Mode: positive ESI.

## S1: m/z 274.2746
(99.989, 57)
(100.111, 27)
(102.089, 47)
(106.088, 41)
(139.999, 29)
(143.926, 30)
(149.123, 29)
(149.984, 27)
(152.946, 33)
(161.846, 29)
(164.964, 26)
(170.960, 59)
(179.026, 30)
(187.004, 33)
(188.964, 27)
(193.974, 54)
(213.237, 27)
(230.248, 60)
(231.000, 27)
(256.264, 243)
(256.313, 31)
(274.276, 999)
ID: Best ion formula, uncertain: C16H36NO2+. Retention time: 4.2 min.

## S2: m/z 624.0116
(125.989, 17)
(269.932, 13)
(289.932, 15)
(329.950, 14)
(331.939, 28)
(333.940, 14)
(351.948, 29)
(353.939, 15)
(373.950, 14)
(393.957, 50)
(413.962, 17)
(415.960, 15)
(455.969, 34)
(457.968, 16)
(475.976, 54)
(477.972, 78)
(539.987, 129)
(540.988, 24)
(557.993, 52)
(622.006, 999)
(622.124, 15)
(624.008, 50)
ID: Reads as inorganic or metal-containing ion. Retention time: 12.4 min.

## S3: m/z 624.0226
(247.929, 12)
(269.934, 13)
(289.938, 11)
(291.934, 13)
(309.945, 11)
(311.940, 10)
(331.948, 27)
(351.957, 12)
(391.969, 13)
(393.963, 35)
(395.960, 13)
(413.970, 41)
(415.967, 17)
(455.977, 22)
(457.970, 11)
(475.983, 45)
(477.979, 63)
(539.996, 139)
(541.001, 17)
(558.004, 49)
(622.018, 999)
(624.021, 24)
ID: Reads as inorganic or metal-containing ion. This scan alone may not settle the call. Retention time: 11.9 min.

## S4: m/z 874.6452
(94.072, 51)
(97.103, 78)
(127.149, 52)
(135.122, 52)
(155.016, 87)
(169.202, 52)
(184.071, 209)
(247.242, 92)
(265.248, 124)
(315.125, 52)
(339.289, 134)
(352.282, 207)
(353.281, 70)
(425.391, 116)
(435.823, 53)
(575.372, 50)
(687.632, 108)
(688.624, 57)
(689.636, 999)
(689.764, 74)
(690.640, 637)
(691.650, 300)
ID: Probably PS 42:1, C48H92NO10P, as [M+H]+. Retention time: 12.0 min.
Peak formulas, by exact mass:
  127.149 C9H19+
  184.071 C5H15NO4P+
  247.242 C18H31+
  339.289 C21H39O3+
  352.282 C21H38NO3+
  575.372 C30H56O8P+
  687.632 C45H83O4+
  688.624 C44H82NO4+
  690.640 C44H84NO4+

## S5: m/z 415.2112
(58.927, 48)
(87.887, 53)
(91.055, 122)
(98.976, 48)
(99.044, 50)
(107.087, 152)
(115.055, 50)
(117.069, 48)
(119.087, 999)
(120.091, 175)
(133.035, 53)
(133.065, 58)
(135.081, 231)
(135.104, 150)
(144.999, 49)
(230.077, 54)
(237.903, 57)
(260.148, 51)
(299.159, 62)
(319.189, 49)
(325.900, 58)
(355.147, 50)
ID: The ion is C24H31O6+. This scan alone may not settle the call. Retention time: 5.0 min.

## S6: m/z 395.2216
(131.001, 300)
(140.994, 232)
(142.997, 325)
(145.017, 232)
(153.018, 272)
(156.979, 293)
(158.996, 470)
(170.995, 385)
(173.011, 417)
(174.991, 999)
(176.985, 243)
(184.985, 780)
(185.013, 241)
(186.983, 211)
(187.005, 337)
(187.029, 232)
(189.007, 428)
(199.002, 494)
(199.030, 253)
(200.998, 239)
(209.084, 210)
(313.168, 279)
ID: Reads as metal adduct ion. This scan alone may not settle the call. Retention time: 9.1 min.

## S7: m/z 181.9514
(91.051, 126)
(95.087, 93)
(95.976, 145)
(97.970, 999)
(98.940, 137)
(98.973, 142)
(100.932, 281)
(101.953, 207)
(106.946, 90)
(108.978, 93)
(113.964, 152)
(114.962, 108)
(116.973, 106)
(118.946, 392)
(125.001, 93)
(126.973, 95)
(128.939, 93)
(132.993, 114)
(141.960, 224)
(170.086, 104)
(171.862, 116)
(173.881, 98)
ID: Reads as inorganic or metal-containing ion. This scan alone may not settle the call. Retention time: 16.7 min.

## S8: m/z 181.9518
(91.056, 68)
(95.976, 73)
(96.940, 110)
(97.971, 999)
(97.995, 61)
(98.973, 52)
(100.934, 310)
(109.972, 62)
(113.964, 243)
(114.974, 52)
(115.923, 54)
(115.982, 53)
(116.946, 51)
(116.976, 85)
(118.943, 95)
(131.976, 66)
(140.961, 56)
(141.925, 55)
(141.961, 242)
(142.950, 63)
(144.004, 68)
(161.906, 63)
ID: Reads as inorganic or metal-containing ion. Retention time: 16.6 min.

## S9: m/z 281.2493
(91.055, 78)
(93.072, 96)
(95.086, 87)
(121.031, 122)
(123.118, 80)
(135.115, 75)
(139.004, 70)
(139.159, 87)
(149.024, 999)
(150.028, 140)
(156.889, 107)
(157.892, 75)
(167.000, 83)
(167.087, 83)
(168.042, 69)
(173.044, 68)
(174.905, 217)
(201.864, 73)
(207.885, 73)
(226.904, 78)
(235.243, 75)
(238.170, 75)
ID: Best ion formula, uncertain: C18H33O2+. This scan alone may not settle the call. Much of the strong signal is not assigned to this ion. Retention time: 7.3 min.

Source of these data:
Acquired on: maXis
Study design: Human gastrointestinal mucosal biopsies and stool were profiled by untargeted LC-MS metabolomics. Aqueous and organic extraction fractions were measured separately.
Method: organic extract, maXis
Run type: blank
Dataset: Human dataset
